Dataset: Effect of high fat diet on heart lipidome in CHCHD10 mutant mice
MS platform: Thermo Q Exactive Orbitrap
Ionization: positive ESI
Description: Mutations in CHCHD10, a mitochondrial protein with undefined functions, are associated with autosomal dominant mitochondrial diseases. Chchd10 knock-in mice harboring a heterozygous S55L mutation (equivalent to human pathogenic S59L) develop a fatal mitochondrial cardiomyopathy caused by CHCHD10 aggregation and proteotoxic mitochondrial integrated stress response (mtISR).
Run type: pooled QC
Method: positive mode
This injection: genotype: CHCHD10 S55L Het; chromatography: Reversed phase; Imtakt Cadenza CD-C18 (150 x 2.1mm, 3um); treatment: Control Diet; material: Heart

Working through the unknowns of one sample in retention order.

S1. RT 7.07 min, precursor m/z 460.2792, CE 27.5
460.2791 4% = precursor; 417.2368 100% = C19H39NaO6P+ (loss of C2H5N); 399.2260 7% = C19H37NaO5P+ (loss of C2H7NO); 337.2710 2%; 313.2739 2%; 195.0029 5% = C3H9NaO6P+; 176.9921 29% = C3H7NaO5P+; 145.9973 6% = C2H6NNaO3P+; 120.9662 4%
Tentatively the lipid LPE O-16:1 (C21H44NO6P, [M+Na]+).

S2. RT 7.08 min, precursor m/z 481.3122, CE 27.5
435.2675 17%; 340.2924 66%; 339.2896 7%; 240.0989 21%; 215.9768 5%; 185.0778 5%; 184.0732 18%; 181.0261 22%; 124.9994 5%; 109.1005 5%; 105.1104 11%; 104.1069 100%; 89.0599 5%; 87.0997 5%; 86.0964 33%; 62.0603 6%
Composition C23H47NO7P+; not identified further. Class: Glycerophospholipids. What was isolated is the M+1 isotope of that ion. The spectrum may be mixed.

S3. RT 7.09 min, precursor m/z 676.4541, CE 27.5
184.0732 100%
Ion C35H67NO9P+, likely [M+H]+ of C35H66NO9P; structure open. Class: Glycerophospholipids.

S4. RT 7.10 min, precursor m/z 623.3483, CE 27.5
525.3713 100% = C29H53N2O4S+ (loss of H3PO4); 461.2591 2%; 443.2536 11%; 359.1021 10% = C11H24N2O7PS+; 341.3037 11% = C21H41O3+; 283.0179 13% = C12H12O4PS+; 265.2521 3%; 265.0075 6% = C12H10O3PS+; 261.1263 74%; 243.1149 3%; 184.0965 13% = C9H14NO3+; 184.0725 4%; 183.0413 8% = C5H12O5P+; 175.0532 4%; 159.0587 9% = C6H11N2OS+; 132.0477 2%; 89.0594 3%; 88.0215 2%
[M+H]+ of C29H55N2O8PS; a weak lead is CCCCCCCCC=CCCCCCCCC(=O)SCCNC(=O)CCNC(=O)C(O)C(C)(C)COP(=O)(O)O or something close to it. Class: Carboxylic acids and derivatives.
Structure candidates for C29H55N2O8PS [M+H]+, most likely first: CCCCCCCCC=CCCCCCCCC(=O)SCCNC(=O)CCNC(=O)C(O)C(C)(C)COP(=O)(O)O: 0.64; none of these: 0.36

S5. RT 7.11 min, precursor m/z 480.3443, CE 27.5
480.3436 92% = precursor; 339.2887 78% = C21H39O3+; 308.2931 3%; 240.0989 18% = C8H19NO5P+; 184.0729 23%; 181.0259 19% = C5H10O5P+; 165.0909 3%; 124.9995 9% = C2H6O4P+; 109.1009 2%; 104.1068 100% = C5H14NO+; 95.0854 2%; 89.0595 3%; 86.0964 28% = C5H12N+; 71.0856 2%; 62.0603 17% = C2H8NO+; 60.0811 4%
Ion C24H51NO6P+, likely [M+H]+ of C24H50NO6P; structure open. Class: Glycerophospholipids. The spectrum may be mixed.

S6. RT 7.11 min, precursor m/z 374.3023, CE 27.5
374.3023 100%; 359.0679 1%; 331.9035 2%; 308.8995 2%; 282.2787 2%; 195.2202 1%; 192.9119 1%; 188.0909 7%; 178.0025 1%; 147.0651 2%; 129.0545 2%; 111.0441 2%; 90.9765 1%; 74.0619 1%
Composition C22H41NNaO2+; not identified further. This ion alone may not settle the call.

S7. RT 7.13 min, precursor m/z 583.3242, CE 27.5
512.8618 4%; 360.0561 4%; 341.3045 59% = C21H41O3+; 267.2699 4%; 240.8435 3%; 184.0736 7%; 155.0101 100% = C3H8O5P+; 123.1164 3%; 109.1011 6% = C8H13+; 98.9845 4%; 97.1012 3%; 95.9566 3%; 95.0854 7% = C7H11+; 85.1010 7% = C6H13+; 83.0854 5% = C6H11+; 81.0698 4%; 71.0855 12% = C5H11+; 67.0546 3%; 59.0494 4% = C3H7O+; 57.0702 6% = C4H9+; 57.0338 4%; 54.9141 2%
Tentatively the lipid LPI 18:0 (C27H53O12P, [M+H-H2O]+).

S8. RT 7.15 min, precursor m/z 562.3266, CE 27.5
562.3309 20% = precursor; 503.2512 38% = C23H45KO7P+ (loss of C3H9N); 382.3100 4%; 341.3036 6% = C21H41O3+; 306.0575 5%; 210.1850 19% = C13H24NO+; 184.0730 47%; 162.9554 100% = C2H5KO4P+; 104.1069 8% = C5H14NO+; 89.0599 3%; 88.1118 6% = C5H14N+; 86.0963 55% = C5H12N+
Likely the lipid LPC 18:0 (C26H54NO7P, [M+K]+).

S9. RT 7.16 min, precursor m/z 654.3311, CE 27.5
637.3043 32% = C33H51O8P2+ (loss of NH3); 581.2418 100% = C29H43O8P2+ (loss of C4H11N); 525.1787 32% = C25H35O8P2+; 469.1162 4%; 393.0871 7% = C15H23O8P2+; 337.0222 5% = C11H15O8P2+; 57.0702 3%
[M+NH4]+ of C33H50O8P2; best candidate, uncertain: CC(C)(C)c1ccc(OP2(=O)OCC3(CO2)COP(=O)(Oc2ccc(C(C)(C)C)cc2C(C)(C)C)OC3)c(C(C)(C)C)c1. Class: Organic phosphoric acids and derivatives.
Structure candidates for C33H50O8P2 [M+NH4]+, most likely first: CC(C)(C)c1ccc(OP2(=O)OCC3(CO2)COP(=O)(Oc2ccc(C(C)(C)C)cc2C(C)(C)C)OC3)c(C(C)(C)C)c1: 0.65; none of these: 0.35

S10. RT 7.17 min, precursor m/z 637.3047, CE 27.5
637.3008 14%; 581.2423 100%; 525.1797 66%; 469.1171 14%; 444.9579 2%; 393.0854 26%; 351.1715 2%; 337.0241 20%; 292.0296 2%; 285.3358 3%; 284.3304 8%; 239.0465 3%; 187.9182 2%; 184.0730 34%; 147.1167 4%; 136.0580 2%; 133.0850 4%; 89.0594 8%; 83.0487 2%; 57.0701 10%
Losses from the precursor: C4H8 to 581.2423. Candidate ion formulas, none certain: C29H49O15+ (76% of fragment height). The first would be C29H48O15 as [M+H]+. Under C29H49O15+: assigned ions: 581.2423 C25H41O15+, 525.1797 C21H33O15+, 469.1171 C17H25O15+, 393.0854 C11H21O15+, 337.0241 C7H13O15+, 147.1167 C11H15+, 89.0594 C4H9O2+, 57.0701 C4H9+. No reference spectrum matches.

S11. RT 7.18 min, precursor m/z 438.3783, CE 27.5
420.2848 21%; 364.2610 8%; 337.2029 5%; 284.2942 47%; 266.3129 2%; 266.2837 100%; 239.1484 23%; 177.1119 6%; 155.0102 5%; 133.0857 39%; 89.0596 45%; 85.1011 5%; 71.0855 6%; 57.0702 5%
Best ion formula, uncertain: C23H52NO6+. A better scan would help confirm this. The spectrum may be mixed.

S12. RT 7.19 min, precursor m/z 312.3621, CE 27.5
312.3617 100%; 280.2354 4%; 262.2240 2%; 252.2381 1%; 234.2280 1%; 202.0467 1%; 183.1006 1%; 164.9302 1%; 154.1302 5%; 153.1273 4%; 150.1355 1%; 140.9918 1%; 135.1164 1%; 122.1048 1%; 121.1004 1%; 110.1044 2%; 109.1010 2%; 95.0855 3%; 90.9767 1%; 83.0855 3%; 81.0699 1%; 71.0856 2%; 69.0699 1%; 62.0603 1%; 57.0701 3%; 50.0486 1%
Fragments with one fitting formula: 109.1010 C8H13+, 95.0855 C7H11+, 83.0855 C6H11+, 81.0699 C6H9+, 71.0856 C5H11+, 69.0699 C5H9+, 62.0603 C2H8NO+, 57.0701 C4H9+. No confident formula. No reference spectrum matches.

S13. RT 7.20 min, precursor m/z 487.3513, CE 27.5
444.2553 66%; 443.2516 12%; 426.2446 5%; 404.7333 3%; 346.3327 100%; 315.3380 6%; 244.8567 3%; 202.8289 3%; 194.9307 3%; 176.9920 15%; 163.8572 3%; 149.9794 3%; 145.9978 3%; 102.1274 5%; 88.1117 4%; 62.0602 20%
Losses from the precursor: C2H8NO4P to 346.3327. Fragments with one fitting formula: 102.1274 C6H16N+, 62.0602 C2H8NO+. No confident formula. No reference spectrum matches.

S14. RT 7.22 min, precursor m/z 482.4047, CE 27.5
421.2067 11%; 283.1740 18% = C12H27O7+; 195.1224 2%; 184.0730 16%; 177.1118 19%; 167.9796 3%; 133.0857 60%; 111.1168 2%; 107.0697 2%; 104.1068 100%; 89.0596 96%; 86.0962 6%; 85.1011 8% = C6H13+; 73.0648 2%; 71.0855 12% = C5H11+; 57.0702 11% = C4H9+
Best ion formula, uncertain: C25H56NO7+.

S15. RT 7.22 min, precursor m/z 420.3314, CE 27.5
171.1376 100% = C10H19O2+; 99.1165 2%; 57.0702 9% = C4H9+
Ion C22H46NO6+, likely [M+NH4]+ of C22H42O6; structure open.
Structure candidates for C22H42O6 [M+NH4]+, most likely first: Triethylene glycol bis(2-ethylhexanoate), CCCCC(CC)C(=O)OCCOCCOCCOC(=O)C(CC)CCCC: 0.30; CCCC(CCC)C(=O)OCCOCCOCCOC(=O)C(CCC)CCC (in silico): 0.06; none of these: 0.64

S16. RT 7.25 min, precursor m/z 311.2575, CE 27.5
279.2312 19% = C18H31O2+ (loss of CH4O); 270.3147 100%; 261.2202 12% = C18H29O+ (loss of CH6O2); 251.2359 8% = C17H31O+ (loss of C2H4O2); 251.0473 7%; 243.2090 8%; 237.1118 10%; 233.2259 11% = C17H29+ (loss of C2H6O3); 209.1173 11%; 183.1373 9% = C11H19O2+; 153.1272 34% = C10H17O+; 151.1479 8% = C11H19+; 141.1271 11% = C9H17O+; 137.1324 10% = C10H17+; 135.1167 14% = C10H15+; 123.1164 9% = C9H15+; 121.1009 13% = C9H13+; 109.1010 16% = C8H13+; 107.0853 9% = C8H11+; 97.1009 10% = C7H13+; 95.0854 20% = C7H11+; 93.0697 7% = C7H9+; 83.0854 19% = C6H11+; 81.0699 19% = C6H9+; 71.0855 14% = C5H11+; 69.0700 18% = C5H9+; 67.0544 8% = C5H7+; 57.0702 17% = C4H9+
Best ion formula, uncertain: C19H35O3+.

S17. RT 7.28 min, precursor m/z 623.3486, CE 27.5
567.6293 4%; 537.6971 4%; 526.3779 4%; 525.3721 100% = C29H53N2O4S+ (loss of H3PO4); 443.2514 6%; 359.1022 3%; 341.3055 17% = C21H41O3+; 283.0181 18% = C12H12O4PS+; 270.3141 7% = C18H40N+; 265.0094 7%; 261.1263 84%; 184.0961 12% = C9H14NO3+; 184.0734 28%; 183.0422 4%; 175.0536 3%; 169.1433 3%; 159.0585 7% = C6H11N2OS+; 133.0857 4%; 104.1067 13% = C5H14NO+; 89.0594 6%; 88.0211 3%; 81.9485 3%
[M+H]+ of C29H55N2O8PS; a weak lead is CCCCCCCCC=CCCCCCCCC(=O)SCCNC(=O)CCNC(=O)C(O)C(C)(C)COP(=O)(O)O or something close to it. Class: Carboxylic acids and derivatives.
Structure candidates for C29H55N2O8PS [M+H]+, most likely first: CCCCCCCCC=CCCCCCCCC(=O)SCCNC(=O)CCNC(=O)C(O)C(C)(C)COP(=O)(O)O: 0.63; none of these: 0.37

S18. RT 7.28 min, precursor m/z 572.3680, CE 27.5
513.6166 4%; 513.2954 44% = C25H47NaO7P+ (loss of C3H9N); 425.3250 6%; 367.3194 31% = C23H43O3+; 354.8497 3%; 243.2813 4%; 202.9803 3%; 184.0729 21%; 146.9816 100% = C2H5NaO4P+; 133.0859 5%; 104.1070 4% = C5H14NO+; 102.1282 4% = C6H16N+; 89.0597 5%; 86.0963 18% = C5H12N+; 67.9914 3%; 67.0544 3%; 62.9285 2%
Ion C28H56NNaO7P+, likely [M+Na]+ of C28H56NO7P; structure open. Class: Glycerophospholipids.

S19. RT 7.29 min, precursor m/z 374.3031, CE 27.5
374.3025 100% = precursor; 315.3000 2%; 308.8992 3%; 220.9348 2%; 207.0503 1%; 195.0718 1%; 188.0917 2%; 166.9848 1%; 147.0650 3%; 129.0540 2%; 102.1273 2% = C6H16N+; 95.0855 2% = C7H11+; 90.9763 2%; 62.0603 13% = C2H8NO+; 58.0651 1% = C3H8N+
Best ion formula, uncertain: C22H41NNaO2+. This ion alone may not settle the call.
